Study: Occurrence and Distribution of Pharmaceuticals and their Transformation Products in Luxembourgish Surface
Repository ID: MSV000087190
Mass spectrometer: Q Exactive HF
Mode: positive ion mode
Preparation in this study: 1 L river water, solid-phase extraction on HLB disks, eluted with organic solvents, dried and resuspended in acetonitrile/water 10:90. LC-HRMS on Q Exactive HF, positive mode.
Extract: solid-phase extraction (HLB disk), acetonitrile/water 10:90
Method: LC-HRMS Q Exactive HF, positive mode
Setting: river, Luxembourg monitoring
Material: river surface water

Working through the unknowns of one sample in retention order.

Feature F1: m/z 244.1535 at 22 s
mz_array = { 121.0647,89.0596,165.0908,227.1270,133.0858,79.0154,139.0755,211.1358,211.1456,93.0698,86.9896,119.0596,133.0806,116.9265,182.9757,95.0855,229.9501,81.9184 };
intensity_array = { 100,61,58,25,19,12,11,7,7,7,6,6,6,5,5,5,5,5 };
annotation = ["C8H9O+","C4H9O2+","C10H13O2+ (loss of C2H9NO2)","C12H19O4+ (loss of NH3)","C6H13O3+","","C8H11O2+","","","C7H9+","","","","","","C7H11+","",""]
What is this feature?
[M+NH4]+ of C12H18O4; a weak lead is 2-[2-(2-phenoxyethoxy)ethoxy]ethanol, OCCOCCOCCOc1ccccc1 or something close to it. Class: Phenol ethers. (p = 0.52).
Chance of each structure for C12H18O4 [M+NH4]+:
- 2-[2-(2-phenoxyethoxy)ethoxy]ethanol, OCCOCCOCCOc1ccccc1: 0.43
- something else: 0.57

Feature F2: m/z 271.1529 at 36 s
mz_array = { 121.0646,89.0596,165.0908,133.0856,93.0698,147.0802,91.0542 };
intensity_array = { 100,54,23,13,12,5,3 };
annotation = ["C8H9O+ (*CCOc1ccccc1)","C4H9O2+ (*CCOCCO)","C10H13O2+ (*CCOCCOc1ccccc1)","C6H13O3+ (*CCOCCOCCO)","C7H9+","C10H11O+",""]
Annotation?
Likely 2-[2-[2-(2-phenoxyethoxy)ethoxy]ethoxy]ethanol, OCCOCCOCCOCCOc1ccccc1 (C14H22O5, [M+H]+). (p = 0.77).
Chance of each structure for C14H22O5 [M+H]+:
- 2-[2-[2-(2-phenoxyethoxy)ethoxy]ethoxy]ethanol, OCCOCCOCCOCCOc1ccccc1: 0.77
- something else: 0.23

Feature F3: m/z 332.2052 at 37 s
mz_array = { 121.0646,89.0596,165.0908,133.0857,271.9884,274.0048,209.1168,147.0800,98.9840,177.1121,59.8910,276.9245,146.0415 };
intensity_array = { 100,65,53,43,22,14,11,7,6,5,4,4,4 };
annotation = ["C8H9O+ (*CCOc1ccccc1)","C4H9O2+ (*CCOCCO)","C10H13O2+ (*CCOCCOc1ccccc1)","C6H13O3+ (*CCOCCOCCO)","","","","C10H11O+","","C8H17O4+ (*CCOCCOCCOCCO)","","",""]
Annotation?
Likely 2-[2-[2-[2-(2-phenoxyethoxy)ethoxy]ethoxy]ethoxy]ethanol, OCCOCCOCCOCCOCCOc1ccccc1 (C16H26O6, [M+NH4]+). Class: Phenol ethers. (p = 0.73).
Chance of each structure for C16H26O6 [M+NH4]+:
- 2-[2-[2-[2-(2-phenoxyethoxy)ethoxy]ethoxy]ethoxy]ethanol, OCCOCCOCCOCCOCCOc1ccccc1: 0.73
- something else: 0.27

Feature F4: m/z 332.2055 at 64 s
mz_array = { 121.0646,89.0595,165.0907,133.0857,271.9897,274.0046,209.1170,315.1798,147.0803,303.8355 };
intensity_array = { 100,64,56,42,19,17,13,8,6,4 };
annotation = ["C8H9O+ (*CCOc1ccccc1)","C4H9O2+ (*CCOCCO)","C10H13O2+ (*CCOCCOc1ccccc1)","C6H13O3+ (*CCOCCOCCO)","","","","C16H27O6+ (loss of NH3)","C10H11O+",""]
Best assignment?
Likely 2-[2-[2-[2-(2-phenoxyethoxy)ethoxy]ethoxy]ethoxy]ethanol, OCCOCCOCCOCCOCCOc1ccccc1 (C16H26O6, [M+NH4]+). (p = 0.74).
Chance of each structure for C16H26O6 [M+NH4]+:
- 2-[2-[2-[2-(2-phenoxyethoxy)ethoxy]ethoxy]ethoxy]ethanol, OCCOCCOCCOCCOCCOc1ccccc1: 0.74
- something else: 0.26

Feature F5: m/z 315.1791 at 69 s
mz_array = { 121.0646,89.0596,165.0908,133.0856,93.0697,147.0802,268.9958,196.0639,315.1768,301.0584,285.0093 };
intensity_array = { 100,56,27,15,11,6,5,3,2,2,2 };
annotation = ["C8H9O+","C4H9O2+","C10H13O2+","C6H13O3+","C7H9+","C10H11O+","","","precursor","",""]
Best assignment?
[M+H]+ of C16H26O6; a weak lead is 2-[2-[2-[2-(2-phenoxyethoxy)ethoxy]ethoxy]ethoxy]ethanol, OCCOCCOCCOCCOCCOc1ccccc1 or something close to it. Class: Phenol ethers. (p = 0.53).
Chance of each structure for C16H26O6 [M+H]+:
- 2-[2-[2-[2-(2-phenoxyethoxy)ethoxy]ethoxy]ethoxy]ethanol, OCCOCCOCCOCCOCCOc1ccccc1: 0.42
- something else: 0.58

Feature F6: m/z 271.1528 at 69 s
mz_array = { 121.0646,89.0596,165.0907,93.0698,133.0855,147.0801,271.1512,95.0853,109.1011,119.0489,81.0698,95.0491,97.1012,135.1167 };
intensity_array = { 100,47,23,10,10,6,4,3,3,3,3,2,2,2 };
annotation = ["C8H9O+ (*CCOc1ccccc1)","C4H9O2+ (*CCOCCO)","C10H13O2+ (*CCOCCOc1ccccc1)","C7H9+","C6H13O3+ (*CCOCCOCCO)","C10H11O+","precursor","","","","","","",""]
What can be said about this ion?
Likely 2-[2-[2-(2-phenoxyethoxy)ethoxy]ethoxy]ethanol, OCCOCCOCCOCCOc1ccccc1 (C14H22O5, [M+H]+). Class: Phenol ethers. (p = 0.76).
Chance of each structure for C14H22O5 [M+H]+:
- 2-[2-[2-(2-phenoxyethoxy)ethoxy]ethoxy]ethanol, OCCOCCOCCOCCOc1ccccc1: 0.76
- something else: 0.24

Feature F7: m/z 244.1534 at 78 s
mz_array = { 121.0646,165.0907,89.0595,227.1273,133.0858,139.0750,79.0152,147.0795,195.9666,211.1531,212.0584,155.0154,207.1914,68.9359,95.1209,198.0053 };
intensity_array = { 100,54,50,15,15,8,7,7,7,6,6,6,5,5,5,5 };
annotation = ["C8H9O+","C10H13O2+ (loss of C2H9NO2)","C4H9O2+","C12H19O4+ (loss of NH3)","C6H13O3+","C8H11O2+","","C10H11O+ (loss of C2H11NO3)","","","","","","","",""]
What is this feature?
[M+NH4]+ of C12H18O4; a weak lead is 2-[2-(2-phenoxyethoxy)ethoxy]ethanol, OCCOCCOCCOc1ccccc1 or something close to it. Class: Phenol ethers. (p = 0.52).
Chance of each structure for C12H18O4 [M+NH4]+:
- 2-[2-(2-phenoxyethoxy)ethoxy]ethanol, OCCOCCOCCOc1ccccc1: 0.44
- something else: 0.56

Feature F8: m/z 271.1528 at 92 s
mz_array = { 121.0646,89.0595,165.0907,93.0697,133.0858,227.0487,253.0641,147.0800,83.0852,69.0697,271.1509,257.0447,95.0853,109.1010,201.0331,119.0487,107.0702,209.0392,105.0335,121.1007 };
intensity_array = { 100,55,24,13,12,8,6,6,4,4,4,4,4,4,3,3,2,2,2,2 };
annotation = ["C8H9O+ (*CCOc1ccccc1)","C4H9O2+ (*CCOCCO)","C10H13O2+ (*CCOCCOc1ccccc1)","C7H9+","C6H13O3+ (*CCOCCOCCO)","","","C10H11O+","","","precursor","","","","","","","","",""]
What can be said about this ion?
Likely 2-[2-[2-(2-phenoxyethoxy)ethoxy]ethoxy]ethanol, OCCOCCOCCOCCOc1ccccc1 (C14H22O5, [M+H]+). Class: Phenol ethers. (p = 0.75).
Chance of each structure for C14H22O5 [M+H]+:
- 2-[2-[2-(2-phenoxyethoxy)ethoxy]ethoxy]ethanol, OCCOCCOCCOCCOc1ccccc1: 0.75
- something else: 0.25

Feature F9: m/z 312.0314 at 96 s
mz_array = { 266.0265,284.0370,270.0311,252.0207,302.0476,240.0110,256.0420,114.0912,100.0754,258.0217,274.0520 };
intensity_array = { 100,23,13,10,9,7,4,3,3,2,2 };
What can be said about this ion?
Neutral losses: CO to 284.0370, CH2O2 to 266.0265. Candidate ion formulas, none certain: C16H10NO4S+ (score 0.62, explains 64%). Top candidate: [M+H]+ of C16H9NO4S. Assuming C16H10NO4S+: fragments: 284.0370 C15H10NO3S+, 266.0265 C15H8NO2S+, 256.0420 C14H10NO2S+.

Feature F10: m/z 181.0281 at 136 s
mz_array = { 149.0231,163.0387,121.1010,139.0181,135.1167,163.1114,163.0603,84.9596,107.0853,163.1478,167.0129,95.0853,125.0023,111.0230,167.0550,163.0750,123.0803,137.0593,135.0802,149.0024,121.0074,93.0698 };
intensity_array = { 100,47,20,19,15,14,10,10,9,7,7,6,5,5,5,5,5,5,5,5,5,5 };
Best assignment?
Neutral losses: C2H2O to 139.0181.

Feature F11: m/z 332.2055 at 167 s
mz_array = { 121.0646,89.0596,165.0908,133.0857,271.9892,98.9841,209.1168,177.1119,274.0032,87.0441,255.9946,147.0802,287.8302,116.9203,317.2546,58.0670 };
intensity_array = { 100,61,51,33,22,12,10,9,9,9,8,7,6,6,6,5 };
annotation = ["C8H9O+ (*CCOc1ccccc1)","C4H9O2+ (*CCOCCO)","C10H13O2+ (*CCOCCOc1ccccc1)","C6H13O3+ (*CCOCCOCCO)","","","","C8H17O4+ (*CCOCCOCCOCCO)","","C4H7O2+","","C10H11O+","","","",""]
Which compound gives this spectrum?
Likely 2-[2-[2-[2-(2-phenoxyethoxy)ethoxy]ethoxy]ethoxy]ethanol, OCCOCCOCCOCCOCCOc1ccccc1 (C16H26O6, [M+NH4]+). Class: Phenol ethers. (p = 0.73).
Chance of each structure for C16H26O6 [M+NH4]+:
- 2-[2-[2-[2-(2-phenoxyethoxy)ethoxy]ethoxy]ethoxy]ethanol, OCCOCCOCCOCCOCCOc1ccccc1: 0.73
- something else: 0.27

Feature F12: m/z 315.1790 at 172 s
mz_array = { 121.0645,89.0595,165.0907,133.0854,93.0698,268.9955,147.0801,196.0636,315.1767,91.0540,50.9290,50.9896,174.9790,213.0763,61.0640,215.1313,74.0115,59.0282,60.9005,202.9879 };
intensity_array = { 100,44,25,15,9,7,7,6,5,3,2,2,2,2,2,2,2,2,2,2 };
annotation = ["C8H9O+","C4H9O2+","C10H13O2+","C6H13O3+","C7H9+","","C10H11O+","","precursor","","","","","","","","","","",""]
Identity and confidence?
[M+H]+ of C16H26O6; a weak lead is 2-[2-[2-[2-(2-phenoxyethoxy)ethoxy]ethoxy]ethoxy]ethanol, OCCOCCOCCOCCOCCOc1ccccc1 or something close to it. (p = 0.53).
Chance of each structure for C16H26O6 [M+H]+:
- 2-[2-[2-[2-(2-phenoxyethoxy)ethoxy]ethoxy]ethoxy]ethanol, OCCOCCOCCOCCOCCOc1ccccc1: 0.42
- something else: 0.58

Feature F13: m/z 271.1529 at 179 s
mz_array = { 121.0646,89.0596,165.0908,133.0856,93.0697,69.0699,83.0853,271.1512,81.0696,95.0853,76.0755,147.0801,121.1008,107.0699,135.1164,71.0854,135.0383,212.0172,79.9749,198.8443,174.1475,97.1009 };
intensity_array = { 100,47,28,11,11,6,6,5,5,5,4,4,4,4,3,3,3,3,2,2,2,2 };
annotation = ["C8H9O+ (*CCOc1ccccc1)","C4H9O2+ (*CCOCCO)","C10H13O2+ (*CCOCCOc1ccccc1)","C6H13O3+ (*CCOCCOCCO)","C7H9+","C5H9+","C6H11+","precursor","C6H9+","C7H11+","","","","","","","","","","","",""]
Identity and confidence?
Likely 2-[2-[2-(2-phenoxyethoxy)ethoxy]ethoxy]ethanol, OCCOCCOCCOCCOc1ccccc1 (C14H22O5, [M+H]+). (p = 0.75).
Chance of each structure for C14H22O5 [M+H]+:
- 2-[2-[2-(2-phenoxyethoxy)ethoxy]ethoxy]ethanol, OCCOCCOCCOCCOc1ccccc1: 0.75
- something else: 0.25

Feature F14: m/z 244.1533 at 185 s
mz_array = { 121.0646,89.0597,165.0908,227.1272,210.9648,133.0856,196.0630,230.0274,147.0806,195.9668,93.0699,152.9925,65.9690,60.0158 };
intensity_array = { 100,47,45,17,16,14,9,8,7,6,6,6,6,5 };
annotation = ["C8H9O+","C4H9O2+","C10H13O2+ (loss of C2H9NO2)","C12H19O4+ (loss of NH3)","","C6H13O3+","","","C10H11O+ (loss of C2H11NO3)","","C7H9+","","",""]
Which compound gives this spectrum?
[M+NH4]+ of C12H18O4; a weak lead is 2-[2-(2-phenoxyethoxy)ethoxy]ethanol, OCCOCCOCCOc1ccccc1 or something close to it. (p = 0.52).
Chance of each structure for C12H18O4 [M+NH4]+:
- 2-[2-(2-phenoxyethoxy)ethoxy]ethanol, OCCOCCOCCOc1ccccc1: 0.43
- something else: 0.57

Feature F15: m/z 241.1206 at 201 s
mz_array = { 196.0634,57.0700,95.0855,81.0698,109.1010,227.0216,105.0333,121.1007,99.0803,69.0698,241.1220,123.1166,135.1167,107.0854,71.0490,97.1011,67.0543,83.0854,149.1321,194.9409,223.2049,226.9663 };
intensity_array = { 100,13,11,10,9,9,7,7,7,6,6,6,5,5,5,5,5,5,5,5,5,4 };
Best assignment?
Neutral losses: C2H7N to 196.0634. Fragments with one fitting formula: 149.1321 C11H17+, 135.1167 C10H15+, 123.1166 C9H15+, 121.1007 C9H13+, 109.1010 C8H13+, 107.0854 C8H11+, 99.0803 C6H11O+, 97.1011 C7H13+, 95.0855 C7H11+, 83.0854 C6H11+, 81.0698 C6H9+, 71.0490 C4H7O+, 69.0698 C5H9+, 67.0543 C5H7+, 57.0700 C4H9+. Candidate ion formulas, none certain: C11H18ClN4+ (score 0.11, explains 79%).

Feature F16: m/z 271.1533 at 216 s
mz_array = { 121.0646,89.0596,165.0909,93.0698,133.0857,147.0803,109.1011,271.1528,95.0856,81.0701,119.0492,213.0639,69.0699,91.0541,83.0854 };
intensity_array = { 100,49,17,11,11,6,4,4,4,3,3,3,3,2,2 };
annotation = ["C8H9O+ (*CCOc1ccccc1)","C4H9O2+ (*CCOCCO)","C10H13O2+ (*CCOCCOc1ccccc1)","C7H9+","C6H13O3+ (*CCOCCOCCO)","C10H11O+","C8H13+","precursor","C7H11+","","","","","",""]
Best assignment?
Likely 2-[2-[2-(2-phenoxyethoxy)ethoxy]ethoxy]ethanol, OCCOCCOCCOCCOc1ccccc1 (C14H22O5, [M+H]+). (p = 0.76).
Chance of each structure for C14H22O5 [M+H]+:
- 2-[2-[2-(2-phenoxyethoxy)ethoxy]ethoxy]ethanol, OCCOCCOCCOCCOc1ccccc1: 0.76
- something else: 0.24

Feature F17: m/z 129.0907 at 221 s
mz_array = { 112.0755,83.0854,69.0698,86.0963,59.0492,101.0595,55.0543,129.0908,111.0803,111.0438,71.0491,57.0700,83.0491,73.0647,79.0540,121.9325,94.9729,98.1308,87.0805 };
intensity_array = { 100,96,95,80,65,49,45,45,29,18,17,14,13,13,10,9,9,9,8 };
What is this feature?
Neutral losses: H2O to 111.0803, C2H4 to 101.0595, CH2O2 to 83.0854, C2H4O2 to 69.0698. Fragments with one fitting formula: 111.0803 C7H11O+, 101.0595 C5H9O2+, 87.0805 C5H11O+, 83.0854 C6H11+, 83.0491 C5H7O+, 73.0647 C4H9O+, 71.0491 C4H7O+, 69.0698 C5H9+, 59.0492 C3H7O+, 57.0700 C4H9+, 55.0543 C4H7+.

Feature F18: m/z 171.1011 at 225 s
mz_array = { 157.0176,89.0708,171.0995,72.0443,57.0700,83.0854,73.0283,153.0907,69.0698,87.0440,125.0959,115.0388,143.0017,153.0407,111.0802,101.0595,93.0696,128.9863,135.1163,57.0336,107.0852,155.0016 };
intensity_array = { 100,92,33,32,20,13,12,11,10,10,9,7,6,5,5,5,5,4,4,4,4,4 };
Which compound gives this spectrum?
Tentative composition C9H15O3+. This spectrum alone may not be enough to confirm it.

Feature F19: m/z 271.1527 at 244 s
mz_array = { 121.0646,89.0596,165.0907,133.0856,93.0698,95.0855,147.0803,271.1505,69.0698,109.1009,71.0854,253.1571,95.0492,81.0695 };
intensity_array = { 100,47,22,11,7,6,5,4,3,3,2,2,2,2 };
annotation = ["C8H9O+ (*CCOc1ccccc1)","C4H9O2+ (*CCOCCO)","C10H13O2+ (*CCOCCOc1ccccc1)","C6H13O3+ (*CCOCCOCCO)","C7H9+","C7H11+","C10H11O+","precursor","","","","","",""]
Best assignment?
Likely 2-[2-[2-(2-phenoxyethoxy)ethoxy]ethoxy]ethanol, OCCOCCOCCOCCOc1ccccc1 (C14H22O5, [M+H]+). Class: Phenol ethers. (p = 0.76).
Chance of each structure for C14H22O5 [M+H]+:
- 2-[2-[2-(2-phenoxyethoxy)ethoxy]ethoxy]ethanol, OCCOCCOCCOCCOc1ccccc1: 0.76
- something else: 0.24

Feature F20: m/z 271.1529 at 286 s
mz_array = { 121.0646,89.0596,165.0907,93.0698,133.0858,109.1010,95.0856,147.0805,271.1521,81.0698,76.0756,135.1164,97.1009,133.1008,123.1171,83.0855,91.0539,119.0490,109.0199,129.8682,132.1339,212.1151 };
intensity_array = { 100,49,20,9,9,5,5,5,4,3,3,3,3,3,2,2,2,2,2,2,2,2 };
annotation = ["C8H9O+ (*CCOc1ccccc1)","C4H9O2+ (*CCOCCO)","C10H13O2+ (*CCOCCOc1ccccc1)","C7H9+","C6H13O3+ (*CCOCCOCCO)","C8H13+","C7H11+","C10H11O+","precursor","","","","","","","","","","","","",""]
Best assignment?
Likely 2-[2-[2-(2-phenoxyethoxy)ethoxy]ethoxy]ethanol, OCCOCCOCCOCCOc1ccccc1 (C14H22O5, [M+H]+). (p = 0.75).
Chance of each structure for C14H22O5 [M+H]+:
- 2-[2-[2-(2-phenoxyethoxy)ethoxy]ethoxy]ethanol, OCCOCCOCCOCCOc1ccccc1: 0.75
- something else: 0.25

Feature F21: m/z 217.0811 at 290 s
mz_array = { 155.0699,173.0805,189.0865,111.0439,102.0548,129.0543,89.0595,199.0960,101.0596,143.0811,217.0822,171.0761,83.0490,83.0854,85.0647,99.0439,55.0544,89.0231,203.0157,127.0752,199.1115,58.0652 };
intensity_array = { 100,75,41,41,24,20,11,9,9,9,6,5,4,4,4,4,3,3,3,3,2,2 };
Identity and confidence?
Likely formula C8H12N2O5 ([M+H]+, ion C8H13N2O5+).

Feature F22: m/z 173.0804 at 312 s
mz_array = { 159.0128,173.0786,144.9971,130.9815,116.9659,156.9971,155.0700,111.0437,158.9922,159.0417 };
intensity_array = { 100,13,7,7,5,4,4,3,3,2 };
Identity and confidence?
Tentative composition C8H13O4+. This spectrum alone may not be enough to confirm it. Some main peaks are unassigned, so the spectrum may be mixed.
